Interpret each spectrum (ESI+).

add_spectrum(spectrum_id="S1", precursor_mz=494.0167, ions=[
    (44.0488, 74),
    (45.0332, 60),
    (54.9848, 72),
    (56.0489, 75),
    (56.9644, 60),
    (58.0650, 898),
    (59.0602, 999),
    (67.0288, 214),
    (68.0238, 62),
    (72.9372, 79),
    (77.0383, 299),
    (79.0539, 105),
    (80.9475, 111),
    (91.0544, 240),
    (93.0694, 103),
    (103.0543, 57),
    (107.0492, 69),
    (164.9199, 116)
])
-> Low-mass fragments fit 107.0492 C7H7O+, 103.0543 C8H7+, 91.0544 C7H7+, 79.0539 C6H7+, 77.0383 C6H5+, 67.0288 C3H3N2+, 59.0602 C2H7N2+, 58.0650 C3H8N+, 45.0332 C2H5O+. Elutes at 3.4 min.

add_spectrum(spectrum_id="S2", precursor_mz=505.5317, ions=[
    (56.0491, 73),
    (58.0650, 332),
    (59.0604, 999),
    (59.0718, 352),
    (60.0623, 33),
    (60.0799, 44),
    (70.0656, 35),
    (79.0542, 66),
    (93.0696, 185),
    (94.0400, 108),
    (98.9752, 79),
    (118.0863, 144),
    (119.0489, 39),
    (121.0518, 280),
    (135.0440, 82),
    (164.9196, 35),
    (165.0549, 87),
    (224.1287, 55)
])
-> Low-mass fragments fit 118.0863 C5H12NO2+, 94.0400 C4H4N3+, 93.0696 C7H9+, 79.0542 C6H7+, 59.0604 C2H7N2+, 58.0650 C3H8N+, 56.0491 C3H6N+. Elutes at 3.5 min.

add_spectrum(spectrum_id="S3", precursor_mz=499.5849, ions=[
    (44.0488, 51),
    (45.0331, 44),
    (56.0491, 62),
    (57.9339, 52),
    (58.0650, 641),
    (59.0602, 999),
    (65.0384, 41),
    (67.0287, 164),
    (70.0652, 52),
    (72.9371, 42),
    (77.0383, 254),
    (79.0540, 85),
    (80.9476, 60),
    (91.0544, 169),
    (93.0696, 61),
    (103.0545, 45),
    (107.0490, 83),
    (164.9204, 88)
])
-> Low-mass fragments fit 107.0490 C7H7O+, 93.0696 C7H9+, 91.0544 C7H7+, 79.0540 C6H7+, 77.0383 C6H5+, 70.0652 C4H8N+, 67.0287 C3H3N2+, 59.0602 C2H7N2+, 58.0650 C3H8N+, 56.0491 C3H6N+. Elutes at 3.5 min.

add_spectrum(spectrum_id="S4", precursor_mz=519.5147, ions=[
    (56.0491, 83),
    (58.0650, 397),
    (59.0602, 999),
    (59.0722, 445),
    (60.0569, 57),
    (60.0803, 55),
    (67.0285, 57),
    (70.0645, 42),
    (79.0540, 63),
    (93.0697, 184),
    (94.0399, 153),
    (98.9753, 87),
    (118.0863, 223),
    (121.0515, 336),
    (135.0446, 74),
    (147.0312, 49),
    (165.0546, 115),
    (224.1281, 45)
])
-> Low-mass fragments fit 118.0863 C5H12NO2+, 94.0399 C4H4N3+, 93.0697 C7H9+, 79.0540 C6H7+, 59.0602 C2H7N2+, 58.0650 C3H8N+, 56.0491 C3H6N+. Elutes at 3.4 min.

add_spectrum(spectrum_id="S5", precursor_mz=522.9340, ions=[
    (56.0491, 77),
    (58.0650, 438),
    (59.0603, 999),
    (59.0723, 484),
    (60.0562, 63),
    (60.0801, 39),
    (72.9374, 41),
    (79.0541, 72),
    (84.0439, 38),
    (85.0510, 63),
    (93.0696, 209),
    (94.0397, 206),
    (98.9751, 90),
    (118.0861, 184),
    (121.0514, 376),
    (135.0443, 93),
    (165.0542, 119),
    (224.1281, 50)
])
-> Low-mass fragments fit 118.0861 C5H12NO2+, 94.0397 C4H4N3+, 93.0696 C7H9+, 79.0541 C6H7+, 59.0603 C2H7N2+, 58.0650 C3H8N+, 56.0491 C3H6N+. Elutes at 3.5 min.

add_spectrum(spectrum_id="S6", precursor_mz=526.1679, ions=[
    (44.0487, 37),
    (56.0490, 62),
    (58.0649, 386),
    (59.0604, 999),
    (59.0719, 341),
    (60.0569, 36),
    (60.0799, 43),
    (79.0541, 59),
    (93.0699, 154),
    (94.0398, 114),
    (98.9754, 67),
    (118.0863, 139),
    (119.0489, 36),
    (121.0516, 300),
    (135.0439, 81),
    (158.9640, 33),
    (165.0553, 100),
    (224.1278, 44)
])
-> Low-mass fragments fit 118.0863 C5H12NO2+, 94.0398 C4H4N3+, 93.0699 C7H9+, 79.0541 C6H7+, 59.0604 C2H7N2+, 58.0649 C3H8N+. Elutes at 3.5 min.

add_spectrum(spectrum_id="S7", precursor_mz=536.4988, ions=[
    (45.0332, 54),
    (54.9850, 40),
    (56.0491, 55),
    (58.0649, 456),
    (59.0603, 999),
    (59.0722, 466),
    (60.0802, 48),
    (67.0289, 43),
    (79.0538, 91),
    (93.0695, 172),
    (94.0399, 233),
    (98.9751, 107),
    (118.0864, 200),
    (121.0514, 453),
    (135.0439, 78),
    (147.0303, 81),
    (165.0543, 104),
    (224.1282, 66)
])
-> Low-mass fragments fit 118.0864 C5H12NO2+, 94.0399 C4H4N3+, 93.0695 C7H9+, 59.0603 C2H7N2+, 58.0649 C3H8N+, 56.0491 C3H6N+, 45.0332 C2H5O+. Elutes at 3.3 min.

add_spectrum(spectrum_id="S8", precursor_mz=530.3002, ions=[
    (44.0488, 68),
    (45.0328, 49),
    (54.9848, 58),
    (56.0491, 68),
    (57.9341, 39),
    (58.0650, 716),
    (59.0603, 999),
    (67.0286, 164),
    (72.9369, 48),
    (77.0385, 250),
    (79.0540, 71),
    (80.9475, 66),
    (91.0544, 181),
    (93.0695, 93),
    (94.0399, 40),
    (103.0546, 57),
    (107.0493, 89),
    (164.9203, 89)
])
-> Low-mass fragments fit 107.0493 C7H7O+, 103.0546 C8H7+, 93.0695 C7H9+, 91.0544 C7H7+, 79.0540 C6H7+, 77.0385 C6H5+, 59.0603 C2H7N2+, 58.0650 C3H8N+, 56.0491 C3H6N+. Elutes at 3.4 min.

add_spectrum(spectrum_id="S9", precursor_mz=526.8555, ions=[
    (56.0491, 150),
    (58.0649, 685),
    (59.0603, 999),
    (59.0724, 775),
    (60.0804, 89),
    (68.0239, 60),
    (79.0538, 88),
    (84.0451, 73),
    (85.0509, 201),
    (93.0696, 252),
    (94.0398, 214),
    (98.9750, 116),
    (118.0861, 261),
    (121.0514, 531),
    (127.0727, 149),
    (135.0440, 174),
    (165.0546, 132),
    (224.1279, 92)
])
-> Low-mass fragments fit 118.0861 C5H12NO2+, 94.0398 C4H4N3+, 93.0696 C7H9+, 79.0538 C6H7+, 68.0239 C2H2N3+, 60.0804 C3H10N+, 59.0603 C2H7N2+, 58.0649 C3H8N+, 56.0491 C3H6N+. Elutes at 3.6 min.

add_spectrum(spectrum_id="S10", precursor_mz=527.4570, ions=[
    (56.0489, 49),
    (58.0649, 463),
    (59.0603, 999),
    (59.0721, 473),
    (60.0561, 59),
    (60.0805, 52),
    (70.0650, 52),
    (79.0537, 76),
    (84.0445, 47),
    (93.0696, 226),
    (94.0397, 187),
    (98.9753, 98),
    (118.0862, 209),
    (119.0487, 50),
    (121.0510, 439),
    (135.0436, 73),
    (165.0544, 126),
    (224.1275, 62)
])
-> Low-mass fragments fit 118.0862 C5H12NO2+, 94.0397 C4H4N3+, 93.0696 C7H9+, 70.0650 C4H8N+, 60.0805 C3H10N+, 59.0603 C2H7N2+, 58.0649 C3H8N+. Elutes at 3.4 min.

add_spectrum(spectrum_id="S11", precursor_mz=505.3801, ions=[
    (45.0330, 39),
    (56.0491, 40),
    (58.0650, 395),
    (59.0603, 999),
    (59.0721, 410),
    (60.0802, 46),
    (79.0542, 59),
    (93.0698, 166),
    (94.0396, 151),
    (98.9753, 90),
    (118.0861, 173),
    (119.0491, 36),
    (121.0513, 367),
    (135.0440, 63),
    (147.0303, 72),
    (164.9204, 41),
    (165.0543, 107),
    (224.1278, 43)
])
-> Low-mass fragments fit 118.0861 C5H12NO2+, 94.0396 C4H4N3+, 93.0698 C7H9+, 79.0542 C6H7+, 59.0603 C2H7N2+, 58.0650 C3H8N+. Elutes at 3.4 min.

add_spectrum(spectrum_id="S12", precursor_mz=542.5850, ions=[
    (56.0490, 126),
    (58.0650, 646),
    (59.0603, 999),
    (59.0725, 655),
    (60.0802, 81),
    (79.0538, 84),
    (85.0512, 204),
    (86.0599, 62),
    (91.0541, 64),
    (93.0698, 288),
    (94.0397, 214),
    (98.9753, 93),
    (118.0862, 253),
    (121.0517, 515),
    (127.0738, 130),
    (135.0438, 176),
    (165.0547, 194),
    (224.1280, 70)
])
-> Low-mass fragments fit 118.0862 C5H12NO2+, 94.0397 C4H4N3+, 93.0698 C7H9+, 91.0541 C7H7+, 86.0599 C4H8NO+, 79.0538 C6H7+, 59.0603 C2H7N2+, 58.0650 C3H8N+. Elutes at 3.6 min.

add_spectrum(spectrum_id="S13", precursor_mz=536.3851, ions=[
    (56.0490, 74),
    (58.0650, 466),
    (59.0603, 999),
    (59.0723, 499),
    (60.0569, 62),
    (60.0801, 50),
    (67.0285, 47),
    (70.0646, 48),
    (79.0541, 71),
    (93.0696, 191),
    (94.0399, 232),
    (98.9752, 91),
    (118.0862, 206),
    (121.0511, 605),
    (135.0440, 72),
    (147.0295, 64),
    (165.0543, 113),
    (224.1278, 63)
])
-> Low-mass fragments fit 118.0862 C5H12NO2+, 94.0399 C4H4N3+, 93.0696 C7H9+, 79.0541 C6H7+, 59.0603 C2H7N2+, 58.0650 C3H8N+. Elutes at 3.4 min.

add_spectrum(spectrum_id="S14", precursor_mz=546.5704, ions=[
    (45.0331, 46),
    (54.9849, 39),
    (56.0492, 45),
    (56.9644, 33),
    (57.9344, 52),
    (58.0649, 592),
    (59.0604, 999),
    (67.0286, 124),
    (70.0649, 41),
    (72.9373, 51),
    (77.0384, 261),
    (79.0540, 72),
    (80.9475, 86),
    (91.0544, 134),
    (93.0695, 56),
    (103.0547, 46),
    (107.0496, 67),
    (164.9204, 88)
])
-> Formula candidates: C36H72N3+ (score 0.10, explains 61%). Low-mass fragments fit 107.0496 C7H7O+, 91.0544 C7H7+, 79.0540 C6H7+, 77.0384 C6H5+, 67.0286 C3H3N2+, 59.0604 C2H7N2+, 58.0649 C3H8N+. Elutes at 3.5 min.

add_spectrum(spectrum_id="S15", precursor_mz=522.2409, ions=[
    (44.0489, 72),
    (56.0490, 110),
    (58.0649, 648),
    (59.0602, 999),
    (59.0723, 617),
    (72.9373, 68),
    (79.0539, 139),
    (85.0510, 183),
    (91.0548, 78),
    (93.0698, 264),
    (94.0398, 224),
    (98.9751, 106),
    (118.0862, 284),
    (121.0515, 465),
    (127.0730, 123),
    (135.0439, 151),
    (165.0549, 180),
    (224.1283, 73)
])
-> Low-mass fragments fit 118.0862 C5H12NO2+, 94.0398 C4H4N3+, 93.0698 C7H9+, 79.0539 C6H7+, 59.0602 C2H7N2+, 58.0649 C3H8N+. Elutes at 3.6 min.

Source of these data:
Study organism: Water
Method: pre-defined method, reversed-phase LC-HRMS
Material: drinking water passive sampler extract
Tags: Network
